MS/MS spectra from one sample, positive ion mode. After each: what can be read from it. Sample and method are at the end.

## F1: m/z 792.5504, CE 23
m/z 120.966 (4)
m/z 145.998 (1)
m/z 164.008 (28) = C2H8NNaO4P+
m/z 184.073 (59)
m/z 185.077 (5)
m/z 186.078 (1)
m/z 465.237 (1)
m/z 605.548 (1)
m/z 606.554 (2)
m/z 607.556 (7)
m/z 629.550 (8) = C41H73O4+
m/z 651.531 (67) = C41H72NaO4+
m/z 652.536 (2)
m/z 669.542 (3)
m/z 733.512 (5) = C41H75NaO7P+
m/z 749.509 (50) = C41H75NaO8P+
m/z 750.512 (2)
m/z 792.549 (100) = precursor
Ion formula probably C43H80NNaO8P+. RT = 474 s

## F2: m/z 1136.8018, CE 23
m/z 266.283 (1)
m/z 284.295 (5) = C18H38NO+
m/z 298.311 (1)
m/z 302.305 (3)
m/z 366.373 (2)
m/z 614.623 (3)
m/z 632.633 (100) = C42H82NO2+
m/z 633.638 (6)
m/z 650.644 (98) = C42H84NO3+
m/z 651.646 (6)
m/z 1118.789 (1)
Tentatively iGb3Cer d18:0/24:1, CCCCCCCCC=CCCCCCCCCCCCCCC(=O)NC(COC1OC(CO)C(OC2OC(CO)C(O)C(OC3OC(CO)C(O)C(O)C3O)C2O)C(O)C1O)C(O)CCCCCCCCCCCCCCC or a related isomer (C60H113NO18, [M+H]+). Class: Sphingolipids. RT = 476 s.
Candidates for C60H113NO18 [M+H]+, with the chance of each: iGb3Cer d18:0/24:1, CCCCCCCCC=CCCCCCCCCCCCCCC(=O)NC(COC1OC(CO)C(OC2OC(CO)C(O)C(OC3OC(CO)C(O)C(O)C3O)C2O)C(O)C1O)C(O)CCCCCCCCCCCCCCC 0.35 | Gb3Cer d18:0/24:1, CCCCCCCCC=CCCCCCCCCCCCCCC(=O)NC(COC1OC(CO)C(OC2OC(CO)C(OC3OC(CO)C(O)C(O)C3O)C(O)C2O)C(O)C1O)C(O)CCCCCCCCCCCCCCC 0.32 | other 0.33

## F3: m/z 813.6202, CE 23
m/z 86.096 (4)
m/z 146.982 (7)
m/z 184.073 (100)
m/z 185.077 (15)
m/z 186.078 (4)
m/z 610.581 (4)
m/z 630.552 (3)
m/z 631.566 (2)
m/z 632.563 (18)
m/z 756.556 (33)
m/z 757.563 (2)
Lipid PC 38:3 (C46H86NO8P, [M+H]+); chains and positions are not fixed. What was isolated is the M+1 isotope of that ion. RT = 480 s

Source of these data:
Organism: Homo sapiens
Acquired on: Thermo Orbitrap Exploris 240
Treatment: mock infection
Time: 48 hours post infection
Material: cultured fibroblast cells
Strain: HFF-hTERT fibroblasts
Sample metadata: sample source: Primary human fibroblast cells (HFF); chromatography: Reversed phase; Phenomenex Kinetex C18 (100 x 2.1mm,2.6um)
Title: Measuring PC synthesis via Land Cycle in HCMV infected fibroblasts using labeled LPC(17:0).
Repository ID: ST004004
